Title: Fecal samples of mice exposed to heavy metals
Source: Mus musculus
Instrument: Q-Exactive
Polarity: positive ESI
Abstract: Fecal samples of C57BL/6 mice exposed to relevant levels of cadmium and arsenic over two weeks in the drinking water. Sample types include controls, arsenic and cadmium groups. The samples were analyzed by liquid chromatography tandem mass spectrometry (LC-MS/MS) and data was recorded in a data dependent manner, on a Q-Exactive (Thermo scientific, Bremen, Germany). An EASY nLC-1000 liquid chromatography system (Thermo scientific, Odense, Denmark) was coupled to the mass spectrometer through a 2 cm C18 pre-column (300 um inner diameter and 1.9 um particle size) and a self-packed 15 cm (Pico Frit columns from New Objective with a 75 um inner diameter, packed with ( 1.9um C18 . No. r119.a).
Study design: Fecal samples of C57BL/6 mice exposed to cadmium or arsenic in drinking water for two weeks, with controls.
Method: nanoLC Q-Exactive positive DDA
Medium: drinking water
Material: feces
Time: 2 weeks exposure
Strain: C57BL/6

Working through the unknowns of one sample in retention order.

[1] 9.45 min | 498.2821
[498.282,100] = C24H40N3O8+ (precursor) / [480.272,47] = C24H38N3O7+ loss of H2O / [70.066,18] = C4H8N+ / [86.097,15] = C5H12N+ / [110.072,14] = C5H8N3+ / [156.077,13] = C6H10N3O2+ / [452.277,10] = C23H38N3O6+ loss of CH2O2 / [72.082,9] = C4H10N+ / [84.082,7] = C5H10N+ / [116.071,7] = C5H10NO2+ / [434.267,5] = C23H36N3O5+ loss of CH2O2 + H2O / [120.081,4] = C8H10N+ / [213.124,4] = C10H17N2O3+ / [129.103,3] = C6H13N2O+ / [436.282,3] = C23H38N3O5+ loss of CH2O3 / [183.150,3] = C10H19N2O+ / [249.087,3] = C12H13N2O4+ / [130.087,3] = C6H12NO2+ / [84.045,3] = C4H6NO+ / [136.076,2] = C8H10NO+ / [114.067,2] = C4H8N3O+ / [197.129,2] = C10H17N2O2+
Best ion formula, uncertain: C24H40N3O8+. Class: Carboxylic acids and derivatives. This scan alone may not settle the call.

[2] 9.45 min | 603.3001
[86.097,100] = C5H12N+ / [201.124,55] = C9H17N2O3+ / [72.082,51] = C4H10N+ / [70.066,44] = C4H8N+ / [229.119,24] = C10H17N2O4+ / [155.082,24] = C7H11N2O2+ / [245.077,17] = C9H13N2O6+ / [101.072,17] = C4H9N2O+ / [197.129,15] = C10H17N2O2+ / [169.134,15] = C9H17N2O+ / [102.056,15] = C4H8NO2+ / [116.071,15] = C5H10NO2+ / [187.108,14] = C8H15N2O3+ / [120.081,14] = C8H10N+ / [84.082,14] = C5H10N+ / [143.118,13] = C7H15N2O+ / [254.150,13] = C12H20N3O3+ / [84.045,13] = C4H6NO+ / [87.056,12] = C3H7N2O+ / [171.113,11] = C8H15N2O2+ / [132.102,11] = C6H14NO2+ / [110.072,10] = C5H8N3+
C25H43N6O11+; most likely C25H42N6O11 as [M+H]+. No structure assigned. This scan alone may not settle the call.

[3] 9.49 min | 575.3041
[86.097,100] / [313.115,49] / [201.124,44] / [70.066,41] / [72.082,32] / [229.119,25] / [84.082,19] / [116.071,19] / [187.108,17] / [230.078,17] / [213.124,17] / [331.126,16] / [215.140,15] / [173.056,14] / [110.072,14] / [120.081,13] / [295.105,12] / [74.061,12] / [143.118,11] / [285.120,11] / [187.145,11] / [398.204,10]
Small ions: 173.056 C6H9N2O4+, 120.081 C8H10N+, 116.071 C5H10NO2+, 110.072 C5H8N3+, 86.097 C5H12N+, 84.082 C5H10N+, 74.061 C3H8NO+, 72.082 C4H10N+, 70.066 C4H8N+. Often a marker: 86.097 (leucine or isoleucine immonium), 84.082 (lysine or pipecolate immonium), 70.066 (proline immonium); isomers are possible. Formula: undetermined. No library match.

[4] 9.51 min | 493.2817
[493.283,100] = C28H37N4O4+ (precursor) / [265.086,52] = C17H13O3+ / [229.203,28] = C11H25N4O+ / [155.118,27] = C8H15N2O+ / [70.066,27] = C4H8N+ / [86.097,22] = C5H12N+ / [251.071,20] = C16H11O3+ / [464.256,19] = C27H34N3O4+ loss of CH3N / [98.097,19] = C6H12N+ / [214.192,17] = C11H24N3O+ / [72.082,16] = C4H10N+ / [84.082,14] = C5H10N+ / [100.076,11] = C5H10NO+ / [476.256,11] = C28H34N3O4+ loss of NH3 / [120.081,9] = C8H10N+ / [322.145,9] = C20H20NO3+ / [450.240,9] = C26H32N3O4+ loss of C2H5N / [129.139,8] = C7H17N2+ / [112.113,7] = C7H14N+ / [229.155,7] = C11H21N2O3+ / [419.198,7] = C25H27N2O4+ loss of C3H10N2 / [116.071,6] = C5H10NO2+
Tentatively O=C1C2c3cc(ccc3OC2c2ccc(O)cc2)C2CC(O)=NCCCN1CCCCNCCCN2 or a related isomer (C28H36N4O4, [M+H]+).
Candidates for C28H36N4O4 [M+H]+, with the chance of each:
O=C1C2c3cc(ccc3OC2c2ccc(O)cc2)C2CC(O)=NCCCN1CCCCNCCCN2 (35%)
O=C1CC2NCCCNCCCCN(CCCN1)C(=O)C=Cc1ccc(O)c(c1)Oc1ccc2cc1 (12%)
O=C1CC2NCCCNCCCCN(CCCN1)C(=O)C1c3c(cccc32)OC1c1ccc(O)cc1 (11%)
O=C1CC2NCCCCNCCCN(CCCN1)C(=O)C1c3cc2ccc3OC1c1ccc(O)cc1 (6%)
none of these (36%)

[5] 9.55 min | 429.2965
[72.082,100] = C4H10N+ / [216.124,43] = C10H18NO4+ / [251.140,32] / [357.255,25] = C22H33N2O2+ loss of H8O4 / [70.066,25] = C4H8N+ / [86.097,22] = C5H12N+ / [411.287,21] = C22H39N2O5+ loss of H2O / [375.265,20] = C22H35N2O3+ loss of 3 H2O / [340.228,20] = C22H30NO2+ loss of H11NO4 / [393.276,17] = C22H37N2O4+ loss of 2 H2O / [429.300,14] = C22H41N2O6+ (precursor) / [123.117,9] = C9H15+ / [234.113,9] = C13H16NO3+ / [286.181,9] / [84.082,9] = C5H10N+ / [116.071,8] = C5H10NO2+ / [358.237,7] / [110.072,5] / [346.239,4] = C21H32NO3+ loss of CH9NO3 / [114.067,4] / [235.144,4] = C13H19N2O2+ / [120.081,4] = C8H10N+
C22H41N2O6+; most likely C22H40N2O6 as [M+H]+. No structure assigned.

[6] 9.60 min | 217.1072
[173.081,100] = C8H13O4+ loss of C2H4O / [155.071,96] = C8H11O3+ loss of C2H6O2 / [111.045,71] = C6H7O2+ / [217.107,54] = C10H17O5+ (precursor) / [135.081,19] = C9H11O+ loss of CH6O4 / [89.060,18] = C4H9O2+ / [69.071,16] = C5H9+ / [101.060,15] = C5H9O2+ / [129.055,15] = C6H9O3+ loss of C4H8O2 / [83.050,14] = C5H7O+ / [199.097,13] = C10H15O4+ loss of H2O / [163.076,12] = C10H11O2+ loss of 3 H2O / [111.117,12] = C8H15+ / [93.071,11] = C7H9+ / [153.092,9] = C9H13O2+ loss of CH2O2 + H2O / [97.065,9] = C6H9O+ / [79.055,8] = C6H7+ / [55.055,8] = C4H7+ / [84.082,7] / [181.087,6] = C10H13O3+ loss of 2 H2O / [141.055,6] = C7H9O3+ loss of C3H8O2 / [111.081,6] = C7H11O+
C10H17O5+; most likely C10H16O5 as [M+H]+. No structure assigned.
Candidates, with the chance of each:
Lactone G (AA-DEG), O=C1CCCCC(=O)OCCOCCO1 as [M+H]+ (30%)
bis(2-hydroxyethyl) hexanedioate, O=C(CCCCC(=O)OCCO)OCCO as [M+H-H2O]+ (10%)
6-[2-(2-hydroxyethoxy)ethoxy]-6-oxohexanoic acid, O=C(O)CCCCC(=O)OCCOCCO as [M+H-H2O]+ (9%)
none of these (51%)

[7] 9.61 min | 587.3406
[86.097,100] = C5H12N+ / [157.134,35] = C8H17N2O+ / [185.129,24] = C9H17N2O2+ / [286.141,18] = C12H20N3O5+ / [70.066,16] = C4H8N+ / [357.178,12] = C15H25N4O6+ / [201.124,9] = C9H17N2O3+ / [72.082,8] = C4H10N+ / [245.187,7] = C12H25N2O3+ / [102.056,6] = C4H8NO2+ / [231.171,6] = C11H23N2O3+ / [225.196,5] = C13H25N2O+ / [229.119,5] = C10H17N2O4+ / [242.150,5] = C11H20N3O3+ / [325.112,5] = C8H17N6O8+ / [191.082,4] = C10H11N2O2+ / [213.088,4] = C9H13N2O4+ / [116.071,4] = C5H10NO2+ / [132.102,4] / [213.124,4] / [110.072,4] / [342.130,4]
C26H47N6O9+; most likely C26H46N6O9 as [M+H]+. No structure assigned.

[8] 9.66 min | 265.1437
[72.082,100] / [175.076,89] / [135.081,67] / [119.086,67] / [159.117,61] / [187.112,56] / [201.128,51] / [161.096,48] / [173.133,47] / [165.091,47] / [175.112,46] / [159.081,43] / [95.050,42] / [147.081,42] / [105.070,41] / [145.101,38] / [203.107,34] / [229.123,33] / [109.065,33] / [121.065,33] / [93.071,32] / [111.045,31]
Precursor loses 2 H2O to 229.123, CH2O2 + H2O to 201.128, C6H10O4 to 119.086. Small ions: 173.133 C13H17+, 159.117 C12H15+, 145.101 C11H13+, 119.086 C9H11+, 111.045 C6H7O2+, 109.065 C7H9O+, 105.070 C8H9+, 95.050 C6H7O+, 93.071 C7H9+, 72.082 C4H10N+. Formula: undetermined. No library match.

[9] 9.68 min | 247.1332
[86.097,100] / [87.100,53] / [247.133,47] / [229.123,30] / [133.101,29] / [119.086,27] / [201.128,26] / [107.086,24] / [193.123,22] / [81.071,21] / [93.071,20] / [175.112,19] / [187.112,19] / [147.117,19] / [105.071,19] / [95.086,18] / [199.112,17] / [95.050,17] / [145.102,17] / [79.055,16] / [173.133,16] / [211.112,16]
Precursor loses H2O to 229.123, CH2O2 to 201.128, C2H4O2 to 187.112, C2H2O3 to 173.133. Small ions: 173.133 C13H17+, 147.117 C11H15+, 145.102 C11H13+, 133.101 C10H13+, 119.086 C9H11+, 107.086 C8H11+, 105.071 C8H9+, 95.086 C7H11+, 95.050 C6H7O+, 93.071 C7H9+, 86.097 C5H12N+, 81.071 C6H9+, 79.055 C6H7+. Often a marker: 86.097 (leucine or isoleucine immonium); isomers are possible. Formula: undetermined. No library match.

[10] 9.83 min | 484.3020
[484.304,100] = C24H42N3O7+ (precursor) / [156.077,52] = C6H10N3O2+ / [110.072,36] = C5H8N3+ / [86.097,22] = C5H12N+ / [438.298,18] = C23H40N3O5+ loss of CH2O2 / [70.066,15] = C4H8N+ / [312.193,8] = C15H26N3O4+ / [84.082,7] = C5H10N+ / [354.203,7] = C17H28N3O5+ / [466.295,6] = C24H40N3O6+ loss of H2O / [120.081,6] = C8H10N+ / [116.071,6] = C5H10NO2+ / [72.082,5] = C4H10N+ / [293.212,4] = C18H29O3+ / [112.088,4] = C5H10N3+ / [130.087,4] = C6H12NO2+ / [95.061,3] = C5H7N2+ / [139.051,3] = C6H7N2O2+ / [440.314,3] = C23H42N3O5+ loss of CO2 / [448.283,3] = C24H38N3O5+ loss of 2 H2O / [124.040,3] = C6H6NO2+ / [151.112,2] = C10H15O+
Best ion formula, uncertain: C24H42N3O7+.

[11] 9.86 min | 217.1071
[173.081,100] = C8H13O4+ loss of C2H4O / [155.071,78] = C8H11O3+ loss of C2H6O2 / [111.045,65] = C6H7O2+ / [217.107,65] = C10H17O5+ (precursor) / [157.087,36] = C8H13O3+ loss of C2H4O2 / [199.113,35] / [139.076,32] = C8H11O2+ loss of C2H6O3 / [135.081,29] = C9H11O+ loss of CH6O4 / [125.097,28] = C8H13O+ loss of C2H4O4 / [97.065,25] = C6H9O+ / [111.081,22] = C7H11O+ / [97.102,21] = C7H13+ / [163.076,20] = C10H11O2+ loss of 3 H2O / [199.097,18] = C10H15O4+ loss of H2O / [89.060,18] = C4H9O2+ / [171.117,16] / [107.086,15] = C8H11+ / [121.065,15] = C8H9O+ loss of C2H8O4 / [93.071,14] = C7H9+ / [69.071,14] = C5H9+ / [111.117,14] = C8H15+ / [101.060,14] = C5H9O2+
Best ion formula, uncertain: C10H17O5+.

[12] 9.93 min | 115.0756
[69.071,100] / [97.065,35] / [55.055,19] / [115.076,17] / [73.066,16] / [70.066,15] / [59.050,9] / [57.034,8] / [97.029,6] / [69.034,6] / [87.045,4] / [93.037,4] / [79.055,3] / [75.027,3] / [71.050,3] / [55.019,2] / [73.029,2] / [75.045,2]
Precursor loses H2O to 97.065, C2H2O to 73.066, CH2O2 to 69.071, C2H4O2 to 55.055. Small ions: 97.065 C6H9O+, 73.066 C4H9O+, 70.066 C4H8N+, 69.071 C5H9+, 69.034 C4H5O+, 59.050 C3H7O+, 57.034 C3H5O+, 55.055 C4H7+. Often a marker: 70.066 (proline immonium); isomers are possible. Formula: undetermined. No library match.

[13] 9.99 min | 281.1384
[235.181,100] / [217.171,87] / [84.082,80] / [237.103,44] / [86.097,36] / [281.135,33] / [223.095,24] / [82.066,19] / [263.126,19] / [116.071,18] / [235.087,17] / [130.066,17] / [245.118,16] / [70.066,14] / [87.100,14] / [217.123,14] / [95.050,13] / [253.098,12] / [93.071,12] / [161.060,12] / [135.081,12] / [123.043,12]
Precursor loses 2 H2O to 245.118, CH2O2 + H2O to 217.123, C6H10O4 to 135.081. Small ions: 130.066 C9H8N+, 116.071 C5H10NO2+, 95.050 C6H7O+, 93.071 C7H9+, 86.097 C5H12N+, 84.082 C5H10N+, 82.066 C5H8N+, 70.066 C4H8N+. Often a marker: 130.066 (indole methylene), 86.097 (leucine or isoleucine immonium), 84.082 (lysine or pipecolate immonium); isomers are possible. Formula: undetermined. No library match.

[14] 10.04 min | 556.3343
[70.066,100] = C4H8N+ / [169.134,72] = C9H17N2O+ / [213.124,72] = C10H17N2O3+ / [197.129,62] = C10H17N2O2+ / [72.082,27] = C4H10N+ / [201.124,23] = C9H17N2O3+ / [86.097,18] = C5H12N+ / [116.071,18] = C5H10NO2+ / [328.224,17] = C16H30N3O4+ / [227.103,15] = C10H15N2O4+ / [135.117,15] = C10H15+ / [183.150,13] = C10H19N2O+ / [209.093,12] = C10H13N2O3+ / [215.140,12] = C10H19N2O3+ / [231.171,12] = C11H23N2O3+ / [211.145,11] = C11H19N2O2+ / [229.119,10] = C10H17N2O4+ / [326.172,9] = C15H24N3O5+ / [74.061,7] = C3H8NO+ / [120.081,7] = C8H10N+ / [110.072,6] = C5H8N3+ / [84.082,5] = C5H10N+
Best ion formula, uncertain: C26H46N5O8+.
Candidates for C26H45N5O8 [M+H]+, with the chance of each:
CC(C)CC(NC(=O)C(CC(C)C)NC(=O)C1CCCN1C(=O)C(N)C(C)C)C(=O)NC(CC(=O)O)C(=O)O (8%)
CC(C)CC(NC(=O)C(NC(=O)C1CCCN1C(=O)C(CCC(=O)O)NC(=O)C(N)C(C)C)C(C)C)C(=O)O (in silico) (5%)
CCC(C)C(NC(=O)C1CCCN1C(=O)C(N)C(C)C)C(=O)NC(CC(C)C)C(=O)NC(CC(=O)O)C(=O)O (4%)
none of these (83%)

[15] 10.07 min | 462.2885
[135.117,100] = C10H15+ / [150.058,43] = C5H12NO2S+ / [195.138,38] = C12H19O2+ / [136.120,26] / [133.032,17] = C5H9O2S+ / [177.128,17] = C12H17O+ / [104.053,16] = C4H10NS+ / [196.142,14] / [213.149,13] = C12H21O3+ / [133.101,8] = C10H13+ / [178.131,6] / [149.133,5] = C11H17+ / [214.152,5] / [125.096,3] / [107.050,2] / [102.055,2]
Best ion formula, uncertain: C23H44NO6S+. This scan alone may not settle the call.

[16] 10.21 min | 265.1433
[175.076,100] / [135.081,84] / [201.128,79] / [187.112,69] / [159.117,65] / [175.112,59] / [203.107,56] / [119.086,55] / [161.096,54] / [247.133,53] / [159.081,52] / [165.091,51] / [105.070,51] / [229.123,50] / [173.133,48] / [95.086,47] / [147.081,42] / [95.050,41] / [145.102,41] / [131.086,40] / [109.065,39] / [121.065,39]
Precursor loses H2O to 247.133, 2 H2O to 229.123, CH2O2 + H2O to 201.128, C6H10O4 to 119.086. Small ions: 173.133 C13H17+, 159.117 C12H15+, 145.102 C11H13+, 131.086 C10H11+, 121.065 C8H9O+, 119.086 C9H11+, 109.065 C7H9O+, 105.070 C8H9+, 95.086 C7H11+, 95.050 C6H7O+. Formula: undetermined. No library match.

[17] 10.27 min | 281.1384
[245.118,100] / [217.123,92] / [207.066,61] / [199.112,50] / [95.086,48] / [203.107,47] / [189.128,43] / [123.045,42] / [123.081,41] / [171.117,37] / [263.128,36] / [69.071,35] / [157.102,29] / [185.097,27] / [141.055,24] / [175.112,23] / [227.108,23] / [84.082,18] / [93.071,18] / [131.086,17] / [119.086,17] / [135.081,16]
Precursor loses H2O to 263.128, 2 H2O to 245.118, 3 H2O to 227.108, CH2O2 + H2O to 217.123. Small ions: 171.117 C13H15+, 157.102 C12H13+, 131.086 C10H11+, 123.081 C8H11O+, 123.045 C7H7O2+, 119.086 C9H11+, 95.086 C7H11+, 93.071 C7H9+, 84.082 C5H10N+, 69.071 C5H9+. Often a marker: 84.082 (lysine or pipecolate immonium); isomers are possible. Formula: undetermined. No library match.

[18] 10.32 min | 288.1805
[270.171,100] = C14H24NO4+ loss of H2O / [270.243,96] / [252.160,94] = C14H22NO3+ loss of 2 H2O / [62.061,59] = C2H8NO+ / [252.233,25] / [243.150,22] / [140.035,19] = C6H6NO3+ / [144.102,17] = C7H14NO2+ / [131.050,16] = C9H7O+ / [186.128,14] = C13H16N+ / [181.123,13] = C11H17O2+ / [191.107,13] = C12H15O2+ loss of C2H11NO3 / [253.142,13] / [163.112,13] = C11H15O+ / [227.128,9] = C12H19O4+ loss of C2H7NO / [244.181,8] / [103.055,8] = C8H7+ / [111.045,8] = C6H7O2+ / [109.102,8] = C8H13+ / [107.050,7] = C7H7O+ / [271.144,7] / [98.097,7] = C6H12N+
C14H26NO5+; most likely C14H25NO5 as [M+H]+. No structure assigned.
Candidates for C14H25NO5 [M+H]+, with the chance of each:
O=C(O)CCCCCCCC(=O)CCC(=O)NCCO (16%)
none of these (84%)

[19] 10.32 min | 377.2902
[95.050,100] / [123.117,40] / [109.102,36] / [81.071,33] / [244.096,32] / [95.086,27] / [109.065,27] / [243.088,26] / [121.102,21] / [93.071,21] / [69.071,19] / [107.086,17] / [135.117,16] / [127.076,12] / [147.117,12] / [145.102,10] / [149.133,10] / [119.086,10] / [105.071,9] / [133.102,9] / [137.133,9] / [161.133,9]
Tentative formulas, best first: C20H41O6+ 0.69. If right, neutral C20H40O6, [M+H]+. Under C20H41O6+: fragment formulas: 161.133 C12H17+, 149.133 C11H17+, 147.117 C11H15+, 145.102 C11H13+, 137.133 C10H17+, 135.117 C10H15+, 133.102 C10H13+, 127.076 C7H11O2+, 123.117 C9H15+, 121.102 C9H13+, 119.086 C9H11+, 109.102 C8H13+, 109.065 C7H9O+, 107.086 C8H11+, 105.071 C8H9+, 95.086 C7H11+, 95.050 C6H7O+, 93.071 C7H9+, 81.071 C6H9+, 69.071 C5H9+. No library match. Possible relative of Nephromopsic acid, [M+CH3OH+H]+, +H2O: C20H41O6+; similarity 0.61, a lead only.

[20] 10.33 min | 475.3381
[293.212,100] / [130.087,71] = C6H12NO2+ / [271.202,60] = C14H27N2O3+ / [84.082,55] = C5H10N+ / [211.133,50] = C12H19O3+ / [189.124,47] = C8H17N2O3+ / [343.224,40] = C17H31N2O5+ / [147.113,37] = C6H15N2O2+ / [139.112,31] = C9H15O+ / [179.107,30] = C11H15O2+ / [128.071,29] = C6H10NO2+ / [86.097,28] = C5H12N+ / [155.107,28] = C9H15O2+ / [173.118,24] = C9H17O3+ / [193.123,22] = C12H17O2+ / [275.202,19] / [70.066,17] = C4H8N+ / [165.091,16] = C10H13O2+ / [151.112,15] = C10H15O+ / [109.102,14] = C8H13+ / [311.223,14] = C18H31O4+ / [225.112,13]
Best ion formula, uncertain: C24H47N2O7+.

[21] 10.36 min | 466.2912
[466.292,100] = C24H40N3O6+ (precursor) / [156.077,22] = C6H10N3O2+ / [420.287,16] = C23H38N3O4+ loss of CH2O2 / [110.072,11] = C5H8N3+ / [448.283,5] = C24H38N3O5+ loss of H2O / [422.302,3] = C23H40N3O4+ loss of CO2 / [402.276,2] = C23H36N3O3+ loss of CH2O2 + H2O / [184.074,2] / [70.066,2] = C4H8N+ / [225.111,2] / [86.097,1] = C5H12N+ / [112.088,1] = C5H10N3+ / [344.174,1] / [379.156,1] / [213.124,1] = C10H17N2O3+ / [95.061,1] = C5H7N2+ / [84.081,1] = C5H10N+ / [139.112,1] = C9H15O+ / [179.107,1] = C11H15O2+ / [116.071,1] = C5H10NO2+ / [421.283,1] / [293.212,1] = C18H29O3+
Best ion formula, uncertain: C24H40N3O6+. This scan alone may not settle the call.

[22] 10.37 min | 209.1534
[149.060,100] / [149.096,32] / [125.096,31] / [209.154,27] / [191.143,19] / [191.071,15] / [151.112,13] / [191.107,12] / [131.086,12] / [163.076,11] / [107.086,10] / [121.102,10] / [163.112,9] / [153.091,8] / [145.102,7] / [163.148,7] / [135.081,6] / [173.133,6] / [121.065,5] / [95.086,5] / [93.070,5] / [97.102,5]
C13H21O2+; most likely C13H20O2 as [M+H]+. No structure assigned.
